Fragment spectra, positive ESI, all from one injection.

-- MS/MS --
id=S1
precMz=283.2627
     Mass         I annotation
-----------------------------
  83.0847       793  C6H11+
  93.0702       699   C7H9+
  95.0853       868  C7H11+
  97.0634       692  C6H9O+
  97.1016       712  C7H13+
 107.0842       795  C8H11+
 109.1009       776  C8H13+
 121.1026       967
 135.1164      1000 C10H15+
 149.1313       778 C11H17+
-> C18H35O2+; most likely C18H34O2 as [M+H]+. No structure assigned. Estimated probability 0.84. Eluted at 9.0 min.

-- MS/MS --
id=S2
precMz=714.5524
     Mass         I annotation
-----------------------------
 250.2519       108 C17H32N+
 262.2521      1000 C18H32N+
 263.2550       202
 272.2566        58 C16H34NO2+
 280.2622       125 C18H34NO+
 516.4772       208 C34H62NO2+
 517.4802        93
 534.4885       145 C34H64NO3+
 575.5027       174 C37H67O4+
 696.5419        59 C40H74NO8+ (H2O lost)
-> A weak lead: HexCer 34:2;O3, C40H75NO9, [M+H]+. Estimated probability 0.53. Eluted at 10.0 min.

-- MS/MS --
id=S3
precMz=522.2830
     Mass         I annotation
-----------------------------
  88.0385        86 C3H6NO2+
  98.9833       113  H4O4P+
 106.0491        49 C3H8NO3+
 155.0092       114 C3H8O5P+
 173.0198       169 C3H10O6P+
 263.2386        95
 337.2735      1000 C21H37O3+
 338.2769       227
 350.2682       112 C21H36NO3+
-> Likely the lipid LPS 18:2 (C24H44NO9P, [M+H]+). Estimated probability 0.72. Eluted at 6.7 min.

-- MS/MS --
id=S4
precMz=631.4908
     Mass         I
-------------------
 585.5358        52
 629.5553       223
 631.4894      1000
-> Tentative composition C37H68NaO6+. This scan alone may not settle the call. Eluted at 11.1 min.

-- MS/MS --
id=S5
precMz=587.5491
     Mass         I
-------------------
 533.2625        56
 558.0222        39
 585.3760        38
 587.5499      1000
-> The ion is C36H72N2NaO2+. Another ion of the same compound would help confirm this. Eluted at 8.9 min.

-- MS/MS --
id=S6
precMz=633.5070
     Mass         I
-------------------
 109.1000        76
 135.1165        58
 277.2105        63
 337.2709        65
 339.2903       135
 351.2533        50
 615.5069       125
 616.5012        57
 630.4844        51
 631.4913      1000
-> Tentative composition C39H69O6+. This scan alone may not settle the call. Eluted at 10.7 min.

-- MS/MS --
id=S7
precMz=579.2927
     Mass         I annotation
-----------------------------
  95.0849        60  C7H11+
  98.9836       147  H4O4P+
 109.1002        72  C8H13+
 123.1158        52  C9H15+
 155.0091      1000 C3H8O5P+
 245.2261       114 C18H29+
 263.2358       221 C18H31O+
 317.0646        77 C16H13O7+
 337.2736       321 C21H37O3+
 338.2761        75
-> A weak lead: LPI 18:2, C27H49O12P, [M+H-H2O]+. Estimated probability 0.67. Eluted at 6.5 min.

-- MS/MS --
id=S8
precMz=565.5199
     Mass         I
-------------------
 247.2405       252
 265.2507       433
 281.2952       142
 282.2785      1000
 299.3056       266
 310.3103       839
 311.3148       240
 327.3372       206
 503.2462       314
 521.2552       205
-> Tentative composition C36H69O4+. Some main peaks are unassigned, so the spectrum may be mixed. Eluted at 9.0 min.

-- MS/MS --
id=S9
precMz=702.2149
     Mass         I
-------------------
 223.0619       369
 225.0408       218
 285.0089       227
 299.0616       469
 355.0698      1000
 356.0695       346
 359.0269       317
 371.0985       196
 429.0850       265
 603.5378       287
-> Reads as siloxane background ion. Estimated probability 0.95. Eluted at 10.0 min.

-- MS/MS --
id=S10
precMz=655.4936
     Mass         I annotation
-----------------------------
 263.2364        14 C18H31O+
 317.2086       126
 318.2132        28
 339.2873        37
 340.2932        15
 355.2817        14
 373.2366        46 C23H33O4+
 655.4913      1000 C39H68NaO6+ (precursor)
-> Tentative composition C39H68NaO6+. Eluted at 10.9 min.

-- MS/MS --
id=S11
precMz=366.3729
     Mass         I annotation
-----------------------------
 284.2943      1000 C18H38NO+ (C6H10 lost)
 285.2971       182
 366.3730       229 C24H48NO+ (precursor)
-> [M+H]+ of C24H47NO; a weak lead is N-cyclohexyloctadecanamide, CCCCCCCCCCCCCCCCCC(=O)NC1CCCCC1 or something close to it. Estimated probability 0.66. Eluted at 10.1 min.
Structure candidates for C24H47NO [M+H]+, most likely first: N-cyclohexyloctadecanamide, CCCCCCCCCCCCCCCCCC(=O)NC1CCCCC1: 66%; something else: 34%

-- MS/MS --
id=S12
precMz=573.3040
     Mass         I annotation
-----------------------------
 155.0092       146 C3H8O5P+
 239.2356        43 C16H31O+
 313.2732      1000 C19H37O3+
 314.2765       209
-> Likely the lipid LPI 16:0 (C25H49O12P, [M+H]+). Estimated probability 0.90. Eluted at 6.7 min.

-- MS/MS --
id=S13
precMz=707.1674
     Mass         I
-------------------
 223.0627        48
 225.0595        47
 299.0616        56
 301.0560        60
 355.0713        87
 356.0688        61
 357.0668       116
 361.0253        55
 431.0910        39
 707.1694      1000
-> Reads as siloxane background ion. This scan alone may not settle the call. Estimated probability 0.93. Eluted at 10.0 min.

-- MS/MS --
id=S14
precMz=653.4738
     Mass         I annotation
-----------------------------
 281.2403        35 C16H34NaO2+
 317.2086       102
 318.2027        64
 337.2724        91
 338.2723        37
 373.2333        43
 653.4747      1000 C39H66NaO6+ (precursor)
-> Tentative composition C39H66NaO6+. Eluted at 10.6 min.

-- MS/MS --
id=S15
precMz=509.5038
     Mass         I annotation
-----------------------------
 226.2160       218 C14H28NO+
 253.2642       141 C16H33N2+
 254.2472       947 C16H32NO+
 255.2490       153
 271.2737       115 C16H35N2O+
 281.2920        95 C18H37N2+
 282.2789      1000 C18H36NO+
 283.2813       180
 299.3019       150 C18H39N2O+
 310.3086       195 C20H40NO+
-> [M+H]+ of C32H64N2O2; a weak lead is N-[2-(tetradecanoylamino)ethyl]hexadecanamide, CCCCCCCCCCCCCCCC(=O)NCCNC(=O)CCCCCCCCCCCCC or something close to it. Likely class: Fatty Acyls. Estimated probability 0.50. Eluted at 11.2 min.
Structure candidates for C32H64N2O2 [M+H]+, most likely first: N-[2-(tetradecanoylamino)ethyl]hexadecanamide, CCCCCCCCCCCCCCCC(=O)NCCNC(=O)CCCCCCCCCCCCC: 50%; something else: 50%

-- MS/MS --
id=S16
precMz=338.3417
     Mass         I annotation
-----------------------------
 256.2628      1000 C16H34NO+ (C6H10 lost)
 257.2664       172
 338.3413       193 C22H44NO+ (precursor)
-> [M+H]+ of C22H43NO; probably N-cyclohexylhexadecanamide, CCCCCCCCCCCCCCCC(=O)NC1CCCCC1 or a near isomer. Likely class: Fatty Acyls. Estimated probability 0.75. Eluted at 9.6 min.
Structure candidates for C22H43NO [M+H]+, most likely first: N-cyclohexylhexadecanamide, CCCCCCCCCCCCCCCC(=O)NC1CCCCC1: 75%; something else: 25%

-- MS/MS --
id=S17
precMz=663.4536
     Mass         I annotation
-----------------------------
 439.2016       229 C26H32O4P+
 495.2654      1000 C30H40O4P+
 496.2679       192
 551.3278       653 C34H48O4P+
 552.3321       340
 607.3914       222 C38H56O4P+ (C4H8 lost)
 608.3972       135
 660.5287       911
 661.5307       296
 663.4561       157 C42H64O4P+ (precursor)
-> [M+H]+ of C42H63O4P, probably Tris(2,4-di-tert-butylphenyl)phosphate, CC(C)(C)c1ccc(OP(=O)(Oc2ccc(C(C)(C)C)cc2C(C)(C)C)Oc2ccc(C(C)(C)C)cc2C(C)(C)C)c(C(C)(C)C)c1. Likely class: Organic phosphoric acids and derivatives. Estimated probability 0.80. Eluted at 11.8 min.
Structure candidates for C42H63O4P [M+H]+, most likely first: Tris(2,4-di-tert-butylphenyl)phosphate, CC(C)(C)c1ccc(OP(=O)(Oc2ccc(C(C)(C)C)cc2C(C)(C)C)Oc2ccc(C(C)(C)C)cc2C(C)(C)C)c(C(C)(C)C)c1: 80%; something else: 20%

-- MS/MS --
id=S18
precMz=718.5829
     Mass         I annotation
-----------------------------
 266.2831        80 C18H36N+
 272.2577       184 C16H34NO2+
 284.2953       316 C18H38NO+
 520.5172       106
 538.5198      1000 C34H68NO3+
 539.5241       384
 556.5315       169 C34H70NO4+
 557.5374       193
 575.5044       347 C37H67O4+
 576.5054       142
-> Likely the lipid HexCer 34:0;O3 (C40H79NO9, [M+H]+). Estimated probability 0.78. Eluted at 10.5 min.

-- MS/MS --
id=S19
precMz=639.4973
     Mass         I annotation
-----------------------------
  83.0852        21  C6H11+
 263.2398        27
 283.2618        39 C18H35O2+
 311.2910        66 C20H39O2+
 323.1931        35
 339.2851        42 C21H39O3+
 639.4955      1000 C41H67O5+ (precursor)
-> Tentative composition C41H67O5+. Eluted at 11.5 min.

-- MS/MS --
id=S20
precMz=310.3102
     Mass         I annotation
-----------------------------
  72.0451       258 C3H6NO+
 114.0902       158 C6H12NO+
 128.1075       125 C7H14NO+
 142.1229       120 C8H16NO+
 156.1359        57 C9H18NO+
 218.8685        64
 220.8838        71
 310.3100      1000 C20H40NO+ (precursor)
-> Likely the lipid FA 18:1 amide of dimethylamine (C20H39NO, [M+H]+). Estimated probability 0.75. Eluted at 9.4 min.

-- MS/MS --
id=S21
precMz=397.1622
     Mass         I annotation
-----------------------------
  91.0539       154 C7H7+ benzyl/tropylium
 119.0851       124  C9H11+
 123.0794       211 C8H11O+
 132.0568       131
 133.0627       107
 147.0788       756 C10H11O+
 148.0826       101
 165.0901      1000 C10H13O2+
 187.0716       138 C10H12NaO2+
 255.1372       175 C17H19O2+
-> [M+Na]+ of C21H26O6, probably C=CCc1cc(OC)c(OC(C)C(O)c2ccc(O)c(OC)c2)c(OC)c1. This scan alone may not settle the call. Estimated probability 0.72. Eluted at 6.2 min.
Structure candidates for C21H26O6 [M+Na]+, most likely first: C=CCc1cc(OC)c(OC(C)C(O)c2ccc(O)c(OC)c2)c(OC)c1: 72%; something else: 28%

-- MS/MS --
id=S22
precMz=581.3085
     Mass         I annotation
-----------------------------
  95.0846        78  C7H11+
  98.9827       116  H4O4P+
 121.1003        75  C9H13+
 155.0095      1000 C3H8O5P+
 165.0912        48 C10H13O2+
 247.2394        70 C18H31+
 265.2522       189 C18H33O+
 339.2902       273 C21H39O3+
 340.2947        64
 353.2653       143 C21H37O4+
-> A weak lead: LPI 18:1, C27H51O12P, [M+H-H2O]+. Estimated probability 0.53. Eluted at 6.9 min.

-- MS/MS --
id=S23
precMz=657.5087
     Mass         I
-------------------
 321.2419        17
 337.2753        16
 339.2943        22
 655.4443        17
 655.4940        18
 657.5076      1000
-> The ion is C39H70NaO6+. This scan alone may not settle the call. Eluted at 11.1 min.

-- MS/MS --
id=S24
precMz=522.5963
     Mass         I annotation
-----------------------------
 190.8997        46
 298.3444        48 C20H44N+
 522.5976      1000 C36H76N+ (precursor)
-> Tentative composition C36H76N+. This scan alone may not settle the call. Estimated probability 0.80. Eluted at 11.1 min.
Structure candidates for C36H76N [M]+, most likely first: hexadecyl-dimethyl-octadecylazanium, CCCCCCCCCCCCCCCCCC[N+](C)(C)CCCCCCCCCCCCCCCC: 8%; hexadecan-2-yl-dimethyl-octadecylazanium, CCCCCCCCCCCCCCCCCC[N+](C)(C)C(C)CCCCCCCCCCCCCC: 3%; something else: 89%

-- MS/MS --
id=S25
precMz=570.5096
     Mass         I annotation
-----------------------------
 147.0439       174 C9H7O2+
 245.2242       151 C18H29+
 262.2521       830 C18H32N+
 263.2465       154
 280.2637       842 C18H34NO+
 281.2651       211
 298.2729       665 C18H36NO2+
 534.4889       396 C34H64NO3+ (2 H2O lost)
 552.4985      1000 C34H66NO4+ (H2O lost)
 553.4977       294
-> C34H68NO5+; most likely C34H67NO5 as [M+H]+. No structure assigned. Estimated probability 0.97. Eluted at 10.3 min.

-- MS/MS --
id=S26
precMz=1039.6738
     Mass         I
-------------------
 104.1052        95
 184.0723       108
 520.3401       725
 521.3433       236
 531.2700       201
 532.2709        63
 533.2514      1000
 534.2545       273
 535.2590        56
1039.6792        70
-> Tentative composition C52H101N2O14P2+. This scan alone may not settle the call. Some main peaks are unassigned, so the spectrum may be mixed. Eluted at 6.8 min.

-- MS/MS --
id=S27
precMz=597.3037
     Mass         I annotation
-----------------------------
  98.9833        45  H4O4P+
 155.0093       127 C3H8O5P+
 173.0201        45 C3H10O6P+
 261.0362        46
 263.2362        64 C18H31O+
 335.0731        41 C9H20O11P+
 337.2731      1000 C21H37O3+
 338.2764       235
-> A weak lead: LPI 18:2, C27H49O12P, [M+H]+. Estimated probability 0.67. Eluted at 6.5 min.

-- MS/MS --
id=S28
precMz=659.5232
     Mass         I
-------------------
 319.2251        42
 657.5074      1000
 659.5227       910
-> The ion is C39H72NaO6+. Eluted at 11.1 min.

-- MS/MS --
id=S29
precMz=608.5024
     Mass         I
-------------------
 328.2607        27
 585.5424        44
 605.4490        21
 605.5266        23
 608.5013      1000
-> The ion is C38H67NNaO3+. Another ion of the same compound would help confirm this. Eluted at 11.3 min.

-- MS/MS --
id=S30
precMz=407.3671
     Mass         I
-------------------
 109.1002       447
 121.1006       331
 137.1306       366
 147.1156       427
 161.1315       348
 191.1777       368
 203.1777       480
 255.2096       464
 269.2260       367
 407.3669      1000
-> Tentative formulas, best first: C30H47+ 0.80. Under C30H47+: fragments: 269.2260 C20H29+, 255.2096 C19H27+, 203.1777 C15H23+, 191.1777 C14H23+, 161.1315 C12H17+, 147.1156 C11H15+, 137.1306 C10H17+, 121.1006 C9H13+, 109.1002 C8H13+. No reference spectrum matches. Eluted at 9.8 min.

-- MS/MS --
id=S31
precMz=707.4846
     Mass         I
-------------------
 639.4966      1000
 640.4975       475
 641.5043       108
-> Tentative composition C42H68NaO7+. Another ion of the same compound would help confirm this. Estimated probability 0.63. Eluted at 11.5 min.

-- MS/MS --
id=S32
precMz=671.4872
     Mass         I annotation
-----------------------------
 418.2684       293
 431.2797       485 C26H39O5+
 531.3655       153
 542.3937       281
 574.3884       168
 583.3951      1000 C34H56NaO6+ (C5H12O lost)
 584.4008       261
 653.4753       291 C39H66NaO6+ (H2O lost)
 654.4771       204
 671.4889       623
-> Tentative composition C39H68NaO7+. Eluted at 10.3 min.

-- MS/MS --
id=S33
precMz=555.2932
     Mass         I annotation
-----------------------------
  98.9807        62
 135.0799        69 C9H11O+
 147.0785       134 C10H11O+
 155.0088      1000 C3H8O5P+
 163.0725        66 C10H11O2+
 165.0902       161 C10H13O2+
 239.2392       121
 255.1345        92
 287.1224        72 C10H24O7P+
 313.2747       222 C19H37O3+
-> A weak lead: LPI 16:0, C25H49O12P, [M+H-H2O]+. Estimated probability 0.70. Eluted at 6.7 min.

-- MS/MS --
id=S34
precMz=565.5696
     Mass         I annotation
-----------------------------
 281.2925       108 C18H37N2+
 282.2789      1000 C18H36NO+
 283.2810       103
 299.3046       200 C18H39N2O+
 309.3254       101 C20H41N2+
 310.3109       724 C20H40NO+
 311.3108       177
 327.3375       271 C20H43N2O+
 328.3392       104
 565.5731       146
-> [M+H]+ of C36H72N2O2; a weak lead is N-[2-(hexadecanoylamino)ethyl]octadecanamide, CCCCCCCCCCCCCCCCCC(=O)NCCNC(=O)CCCCCCCCCCCCCCC or something close to it. Likely class: Fatty Acyls. Estimated probability 0.52. Eluted at 8.8 min.
Structure candidates for C36H72N2O2 [M+H]+, most likely first: N-[2-(hexadecanoylamino)ethyl]octadecanamide, CCCCCCCCCCCCCCCCCC(=O)NCCNC(=O)CCCCCCCCCCCCCCC: 43%; something else: 57%

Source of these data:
Source given for the study: food metagenome
MS platform: maXis
Extract: ethanol
Material: food and beverage
Method: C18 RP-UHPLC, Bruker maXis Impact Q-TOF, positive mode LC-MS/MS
Dataset: Global Foodomics dataset 3500
